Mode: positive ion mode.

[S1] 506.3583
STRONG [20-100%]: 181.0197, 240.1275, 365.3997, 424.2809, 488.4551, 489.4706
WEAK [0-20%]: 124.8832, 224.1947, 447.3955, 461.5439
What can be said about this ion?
The ion is C26H53NO6P+. This scan alone may not settle the call. tR 21.9 min.

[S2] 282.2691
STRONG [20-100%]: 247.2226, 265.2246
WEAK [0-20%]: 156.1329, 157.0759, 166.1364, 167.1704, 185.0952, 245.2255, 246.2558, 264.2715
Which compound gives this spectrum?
Best ion formula, uncertain: C18H34NO+. What was isolated is the M+2 isotope of that ion. tR 21.9 min.

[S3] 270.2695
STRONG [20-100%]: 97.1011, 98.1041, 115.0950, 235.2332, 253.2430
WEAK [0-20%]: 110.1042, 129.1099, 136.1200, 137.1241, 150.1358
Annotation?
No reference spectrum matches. Formula: undetermined. Losses from the precursor: NH3 to 253.2430, H2O + NH3 to 235.2332. tR 22.1 min.

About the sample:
Source: Homo sapiens
MS platform: LTQ Orbitrap Velos
Study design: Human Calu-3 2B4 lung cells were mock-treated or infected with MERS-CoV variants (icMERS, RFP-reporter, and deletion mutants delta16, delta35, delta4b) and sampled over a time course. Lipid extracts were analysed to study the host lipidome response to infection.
Time: 3 hours
Treatment: icMERS-CoV infection
Method: lipidomics, positive mode
Material: Calu-3 2B4 cells
Study: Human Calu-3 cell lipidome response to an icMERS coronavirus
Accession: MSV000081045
